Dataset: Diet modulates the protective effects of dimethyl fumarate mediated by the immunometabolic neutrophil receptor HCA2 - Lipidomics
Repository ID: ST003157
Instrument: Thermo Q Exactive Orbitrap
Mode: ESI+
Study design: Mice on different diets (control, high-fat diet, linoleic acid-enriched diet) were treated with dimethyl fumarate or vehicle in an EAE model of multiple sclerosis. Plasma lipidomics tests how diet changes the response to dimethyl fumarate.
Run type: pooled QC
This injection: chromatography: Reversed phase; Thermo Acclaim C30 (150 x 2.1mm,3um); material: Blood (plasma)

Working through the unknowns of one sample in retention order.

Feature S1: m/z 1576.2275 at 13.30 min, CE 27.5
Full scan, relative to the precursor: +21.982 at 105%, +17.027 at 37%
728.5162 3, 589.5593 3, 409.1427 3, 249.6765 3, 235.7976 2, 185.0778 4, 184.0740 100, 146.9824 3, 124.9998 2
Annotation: Probably PC 36:1, C44H86NO8P, as [2M+H]+. This ion alone may not settle the call. Confidence 0.89.
Assigned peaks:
- m/z 184.0740 C5H15NO4P+

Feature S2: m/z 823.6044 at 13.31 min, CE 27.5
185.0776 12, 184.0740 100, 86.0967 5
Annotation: Probably SM 40:2;O2, C45H89N2O6P, as [M+K]+. This ion alone may not settle the call. Confidence 0.70. The spectrum may be mixed.
Assigned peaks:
- m/z 86.0967 C5H12N+

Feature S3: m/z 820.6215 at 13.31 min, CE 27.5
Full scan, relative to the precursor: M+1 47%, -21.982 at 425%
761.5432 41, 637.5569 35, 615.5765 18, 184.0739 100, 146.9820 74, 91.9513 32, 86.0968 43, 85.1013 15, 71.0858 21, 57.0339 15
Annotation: Likely formula C48H86NO7P ([M+H]+, ion C48H87NO7P+). Class: Glycerophospholipids. A better scan would help confirm this. Confidence 0.78.
Assigned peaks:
- m/z 57.0339 C3H5O+
- m/z 71.0858 C5H11+
- m/z 85.1013 C6H13+
- m/z 86.0968 C5H12N+
- m/z 184.0739 C5H15NO4P+

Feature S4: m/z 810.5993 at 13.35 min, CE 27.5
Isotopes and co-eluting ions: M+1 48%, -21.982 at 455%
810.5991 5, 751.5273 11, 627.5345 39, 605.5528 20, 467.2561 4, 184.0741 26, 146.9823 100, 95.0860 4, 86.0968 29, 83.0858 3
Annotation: The ion is C44H86NNaO8P+. A better scan would help confirm this. Confidence 0.93.
Assigned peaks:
- m/z 86.0968 C5H12N+
- m/z 95.0860 C7H11+
- m/z 146.9823 C2H5NaO4P+
- m/z 751.5273 C41H77NaO8P+
- m/z 810.5991 C44H86NNaO8P+ (precursor)

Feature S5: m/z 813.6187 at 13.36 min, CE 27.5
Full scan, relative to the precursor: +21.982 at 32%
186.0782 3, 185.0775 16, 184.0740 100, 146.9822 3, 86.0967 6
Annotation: [M+H]+ of PC 38:3, C46H86NO8P. The selected precursor is its M+1 isotope peak. Confidence 0.93.

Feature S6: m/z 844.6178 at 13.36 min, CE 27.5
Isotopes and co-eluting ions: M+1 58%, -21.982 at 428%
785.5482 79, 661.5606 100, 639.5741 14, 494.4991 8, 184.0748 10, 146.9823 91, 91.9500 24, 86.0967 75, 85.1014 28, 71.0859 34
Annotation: Likely formula C48H88NO7P ([M+Na]+, ion C48H88NNaO7P+). Confidence 0.82.
Assigned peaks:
- m/z 71.0859 C5H11+
- m/z 85.1014 C6H13+
- m/z 86.0967 C5H12N+
- m/z 146.9823 C2H5NaO4P+
- m/z 661.5606 C45H73O3+
- m/z 785.5482 C45H79NaO7P+

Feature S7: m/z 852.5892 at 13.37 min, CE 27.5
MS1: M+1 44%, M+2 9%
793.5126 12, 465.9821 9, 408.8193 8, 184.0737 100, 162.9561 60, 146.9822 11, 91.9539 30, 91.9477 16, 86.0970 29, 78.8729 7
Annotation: Probably PC 38:2, C46H88NO8P, as [M+K]+. This ion alone may not settle the call. Confidence 0.85.
Assigned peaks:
- m/z 86.0970 C5H12N+
- m/z 162.9561 C2H5KO4P+
- m/z 793.5126 C43H79KO8P+

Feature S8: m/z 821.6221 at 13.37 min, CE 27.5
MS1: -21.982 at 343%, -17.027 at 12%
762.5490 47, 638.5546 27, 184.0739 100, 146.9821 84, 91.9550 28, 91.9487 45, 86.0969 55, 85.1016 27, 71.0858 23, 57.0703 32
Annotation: Tentatively the lipid PC O-40:6 (C48H86NO7P, [M+H]+). The selected precursor is its M+1 isotope peak. Confidence 0.69.
